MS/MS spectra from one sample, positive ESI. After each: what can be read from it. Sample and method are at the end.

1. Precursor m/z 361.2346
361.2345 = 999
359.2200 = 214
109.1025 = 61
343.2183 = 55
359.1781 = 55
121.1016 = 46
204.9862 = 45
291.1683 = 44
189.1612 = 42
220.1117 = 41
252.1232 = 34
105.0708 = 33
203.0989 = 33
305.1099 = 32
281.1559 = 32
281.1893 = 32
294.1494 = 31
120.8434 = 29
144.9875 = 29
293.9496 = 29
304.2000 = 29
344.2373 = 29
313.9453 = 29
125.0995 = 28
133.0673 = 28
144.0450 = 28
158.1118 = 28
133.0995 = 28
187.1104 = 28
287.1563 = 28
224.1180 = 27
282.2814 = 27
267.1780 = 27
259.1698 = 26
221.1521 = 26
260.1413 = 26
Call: Tentative composition C22H33O4+. This scan alone may not settle the call. RT 3.5 min.

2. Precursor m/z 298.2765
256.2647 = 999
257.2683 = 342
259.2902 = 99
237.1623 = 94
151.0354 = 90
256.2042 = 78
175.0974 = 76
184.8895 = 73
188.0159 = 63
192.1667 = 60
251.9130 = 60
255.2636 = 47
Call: Tentative composition C18H36NO2+. RT 9.5 min.
Assigned peaks: 256.2647 C16H34NO+ (loss of C2H2O)

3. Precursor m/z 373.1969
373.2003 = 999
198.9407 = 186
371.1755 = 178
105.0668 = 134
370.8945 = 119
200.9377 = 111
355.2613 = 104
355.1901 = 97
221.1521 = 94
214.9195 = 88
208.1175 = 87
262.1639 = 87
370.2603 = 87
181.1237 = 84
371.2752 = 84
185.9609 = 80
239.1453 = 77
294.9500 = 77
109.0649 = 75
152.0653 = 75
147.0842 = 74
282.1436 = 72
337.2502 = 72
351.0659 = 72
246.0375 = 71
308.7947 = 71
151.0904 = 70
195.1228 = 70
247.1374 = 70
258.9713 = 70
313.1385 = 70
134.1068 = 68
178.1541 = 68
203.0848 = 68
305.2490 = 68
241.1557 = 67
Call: Tentative composition C20H30NaO5+. This scan alone may not settle the call. RT 3.3 min.

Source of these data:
Species: Cyanobacteria
Instrument: maXis
Preparation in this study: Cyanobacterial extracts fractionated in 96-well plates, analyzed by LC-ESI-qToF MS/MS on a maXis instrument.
Method: LC-ESI-qToF MS/MS, maXis
Data set: Cyanobacteria
